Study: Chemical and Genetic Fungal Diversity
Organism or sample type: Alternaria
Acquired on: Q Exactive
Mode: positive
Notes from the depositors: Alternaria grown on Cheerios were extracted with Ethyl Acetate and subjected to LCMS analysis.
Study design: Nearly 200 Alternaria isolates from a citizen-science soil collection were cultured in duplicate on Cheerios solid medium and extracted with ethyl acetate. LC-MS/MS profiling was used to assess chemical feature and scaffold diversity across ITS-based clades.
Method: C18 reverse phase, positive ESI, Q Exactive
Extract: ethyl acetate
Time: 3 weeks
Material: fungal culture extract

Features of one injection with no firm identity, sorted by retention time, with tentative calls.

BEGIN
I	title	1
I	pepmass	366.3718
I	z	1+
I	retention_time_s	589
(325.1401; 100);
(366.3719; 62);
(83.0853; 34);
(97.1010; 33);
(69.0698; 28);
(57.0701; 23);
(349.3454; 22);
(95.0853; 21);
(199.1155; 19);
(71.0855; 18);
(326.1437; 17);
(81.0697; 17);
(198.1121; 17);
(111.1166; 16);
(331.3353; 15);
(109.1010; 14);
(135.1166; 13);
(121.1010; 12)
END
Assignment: Ion formula C24H48NO+; adduct and structure open. Estimated probability 0.97.
Annotated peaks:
366.3719 C24H48NO+ precursor
349.3454 C24H45O+ loss of NH3
331.3353 C24H43+ loss of H2O + NH3
135.1166 C10H15+
121.1010 C9H13+
111.1166 C8H15+
109.1010 C8H13+
97.1010 C7H13+
95.0853 C7H11+
83.0853 C6H11+
81.0697 C6H9+
71.0855 C5H11+
69.0698 C5H9+
57.0701 C4H9+

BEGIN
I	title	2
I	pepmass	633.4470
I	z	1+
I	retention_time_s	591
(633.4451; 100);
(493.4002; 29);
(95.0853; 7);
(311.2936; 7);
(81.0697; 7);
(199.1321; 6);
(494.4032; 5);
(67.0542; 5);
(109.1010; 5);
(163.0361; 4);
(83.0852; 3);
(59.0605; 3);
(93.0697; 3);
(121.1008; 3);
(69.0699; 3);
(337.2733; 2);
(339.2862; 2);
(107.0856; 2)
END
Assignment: Best ion formula, uncertain: C39H62NaO5+. This scan alone may not settle the call. Estimated probability 0.74.
Annotated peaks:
633.4451 C39H62NaO5+ precursor
493.4002 C32H54NaO2+
339.2862 C19H40NaO3+
337.2733 C21H37O3+
311.2936 C20H39O2+
199.1321 C11H19O3+
163.0361 C7H8NaO3+
121.1008 C9H13+
109.1010 C8H13+
107.0856 C8H11+
95.0853 C7H11+
93.0697 C7H9+
83.0852 C6H11+
81.0697 C6H9+
69.0699 C5H9+
67.0542 C5H7+

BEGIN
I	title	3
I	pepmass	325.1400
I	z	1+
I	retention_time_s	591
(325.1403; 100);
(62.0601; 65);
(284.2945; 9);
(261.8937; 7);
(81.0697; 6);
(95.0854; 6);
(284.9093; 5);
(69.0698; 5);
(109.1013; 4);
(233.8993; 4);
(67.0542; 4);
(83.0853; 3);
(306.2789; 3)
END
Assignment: Ion formula C18H22NaO4+; adduct and structure open. This ion alone may not settle the call.
